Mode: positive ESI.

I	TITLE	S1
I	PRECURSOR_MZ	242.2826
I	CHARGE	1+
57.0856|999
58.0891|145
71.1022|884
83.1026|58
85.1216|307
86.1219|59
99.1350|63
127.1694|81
Best ion formula, uncertain: C16H36N+. Retention 2.5 min.

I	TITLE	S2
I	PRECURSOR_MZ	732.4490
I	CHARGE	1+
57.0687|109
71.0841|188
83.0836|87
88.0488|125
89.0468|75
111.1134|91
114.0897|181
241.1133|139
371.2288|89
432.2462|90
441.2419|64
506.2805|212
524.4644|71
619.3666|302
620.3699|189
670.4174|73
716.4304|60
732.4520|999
Low-mass fragments fit 83.0836 C6H11+, 71.0841 C5H11+, 57.0687 C4H9+. Retention 2.6 min.

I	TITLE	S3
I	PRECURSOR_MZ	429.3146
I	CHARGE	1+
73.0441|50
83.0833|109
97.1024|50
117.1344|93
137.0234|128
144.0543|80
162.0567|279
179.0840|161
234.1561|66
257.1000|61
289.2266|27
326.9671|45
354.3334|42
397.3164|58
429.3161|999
Best ion formula, uncertain: C22H46NaO6+. Another ion of the same compound would help confirm this. Retention 2.6 min.

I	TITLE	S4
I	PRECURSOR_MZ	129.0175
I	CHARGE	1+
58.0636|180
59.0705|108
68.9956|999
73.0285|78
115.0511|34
Likely formula C5H4O4 ([M+H]+, ion C5H5O4+). Retention 2.7 min.
Peaks: m/z 68.9956 C3HO2+ loss of C2H4O2; m/z 73.0285 C3H5O2+ loss of C2O2

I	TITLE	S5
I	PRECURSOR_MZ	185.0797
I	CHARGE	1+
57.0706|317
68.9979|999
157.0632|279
Likely formula C9H12O4 ([M+H]+, ion C9H13O4+). Retention 2.7 min.
Peaks: m/z 57.0706 C4H9+; m/z 68.9979 C3HO2+

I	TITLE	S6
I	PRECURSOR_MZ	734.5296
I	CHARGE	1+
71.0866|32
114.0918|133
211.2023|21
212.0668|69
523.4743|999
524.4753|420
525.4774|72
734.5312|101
Tentative formulas, best first: C39H77NO9P+ (score 0.35, explains 93%). Retention 2.8 min.

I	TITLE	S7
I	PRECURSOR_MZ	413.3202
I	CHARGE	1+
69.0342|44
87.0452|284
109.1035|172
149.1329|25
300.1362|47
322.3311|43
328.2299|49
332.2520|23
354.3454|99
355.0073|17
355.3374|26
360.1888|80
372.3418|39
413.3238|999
The ion is C24H45O5+. This scan alone may not settle the call. Retention 2.9 min.

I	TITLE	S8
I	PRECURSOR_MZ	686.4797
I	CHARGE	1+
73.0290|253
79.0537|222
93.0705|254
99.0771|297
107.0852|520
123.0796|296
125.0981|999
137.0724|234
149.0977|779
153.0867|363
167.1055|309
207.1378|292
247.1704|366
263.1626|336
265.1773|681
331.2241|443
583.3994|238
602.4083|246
Low-mass fragments fit 93.0705 C7H9+, 73.0290 C3H5O2+. Retention 2.9 min.

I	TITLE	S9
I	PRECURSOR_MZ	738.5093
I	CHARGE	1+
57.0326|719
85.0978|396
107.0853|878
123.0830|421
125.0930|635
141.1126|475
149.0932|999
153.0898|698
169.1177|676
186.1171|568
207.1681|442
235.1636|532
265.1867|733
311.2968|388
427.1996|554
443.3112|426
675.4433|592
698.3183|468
Low-mass fragments fit 107.0853 C8H11+, 57.0326 C3H5O+. Retention 3.1 min.

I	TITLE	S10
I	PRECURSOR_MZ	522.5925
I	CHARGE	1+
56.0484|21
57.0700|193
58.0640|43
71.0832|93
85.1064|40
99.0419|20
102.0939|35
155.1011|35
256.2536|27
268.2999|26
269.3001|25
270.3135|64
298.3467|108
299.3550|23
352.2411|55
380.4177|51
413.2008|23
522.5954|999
The ion is C36H76N+. This scan alone may not settle the call. Retention 3.2 min.

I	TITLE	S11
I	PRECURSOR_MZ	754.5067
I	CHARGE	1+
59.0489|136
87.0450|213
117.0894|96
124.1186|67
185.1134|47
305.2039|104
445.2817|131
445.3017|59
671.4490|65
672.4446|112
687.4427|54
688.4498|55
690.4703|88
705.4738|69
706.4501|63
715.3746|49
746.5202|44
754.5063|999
Low-mass fragments fit 87.0450 C4H7O2+, 59.0489 C3H7O+. Retention 3.2 min.

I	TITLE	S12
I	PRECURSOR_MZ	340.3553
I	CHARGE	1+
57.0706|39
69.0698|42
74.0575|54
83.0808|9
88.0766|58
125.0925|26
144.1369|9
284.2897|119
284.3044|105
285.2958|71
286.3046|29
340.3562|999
Best ion formula, uncertain: C22H46NO+. Retention 3.2 min.

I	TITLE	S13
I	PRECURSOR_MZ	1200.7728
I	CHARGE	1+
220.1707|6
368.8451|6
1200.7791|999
Best ion formula, uncertain: C73H108NaO12+. What was isolated is the M+1 isotope of that ion. Retention 3.4 min.

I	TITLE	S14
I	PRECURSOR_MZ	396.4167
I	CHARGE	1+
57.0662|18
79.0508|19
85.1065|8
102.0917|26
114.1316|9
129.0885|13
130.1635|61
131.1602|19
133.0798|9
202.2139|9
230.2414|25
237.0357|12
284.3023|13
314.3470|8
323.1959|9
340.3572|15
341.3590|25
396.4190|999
Best ion formula, uncertain: C26H54NO+. This scan alone may not settle the call. Retention 3.6 min.

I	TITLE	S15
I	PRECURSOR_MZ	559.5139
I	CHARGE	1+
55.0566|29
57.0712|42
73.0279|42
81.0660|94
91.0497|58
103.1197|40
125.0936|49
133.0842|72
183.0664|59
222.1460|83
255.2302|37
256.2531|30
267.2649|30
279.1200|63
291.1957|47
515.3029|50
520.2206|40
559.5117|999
The ion is C34H68N2NaO2+. Another ion of the same compound would help confirm this. Retention 3.6 min.

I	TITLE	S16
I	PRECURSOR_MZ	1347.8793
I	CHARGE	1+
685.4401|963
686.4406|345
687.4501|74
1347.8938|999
The ion is C84H126NaO8P2+. Another ion of the same compound would help confirm this. Some main peaks are unassigned, so the spectrum may be mixed. Retention 3.8 min.

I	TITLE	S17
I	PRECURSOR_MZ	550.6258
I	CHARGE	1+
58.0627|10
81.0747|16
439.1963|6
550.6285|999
Best ion formula, uncertain: C38H80N+. Retention 3.8 min.

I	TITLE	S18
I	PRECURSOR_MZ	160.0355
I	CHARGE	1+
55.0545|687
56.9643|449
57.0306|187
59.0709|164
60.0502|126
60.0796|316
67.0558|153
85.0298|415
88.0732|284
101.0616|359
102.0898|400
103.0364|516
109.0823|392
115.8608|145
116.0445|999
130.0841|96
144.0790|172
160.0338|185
Best ion formula, uncertain: C7H7NNaO2+. This scan alone may not settle the call. Some main peaks are unassigned, so the spectrum may be mixed. Retention 4.0 min.

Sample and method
Organism: Antarctic bacteria
MS platform: Agilent QTOF
Preparation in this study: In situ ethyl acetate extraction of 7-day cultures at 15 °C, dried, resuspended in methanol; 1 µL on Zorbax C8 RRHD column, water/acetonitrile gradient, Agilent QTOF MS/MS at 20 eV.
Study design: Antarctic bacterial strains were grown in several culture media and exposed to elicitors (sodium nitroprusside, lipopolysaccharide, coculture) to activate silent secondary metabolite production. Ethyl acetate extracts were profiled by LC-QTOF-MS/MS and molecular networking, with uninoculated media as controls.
This injection: medium: SCA; treatment: sodium nitroprusside (SNP)
Project: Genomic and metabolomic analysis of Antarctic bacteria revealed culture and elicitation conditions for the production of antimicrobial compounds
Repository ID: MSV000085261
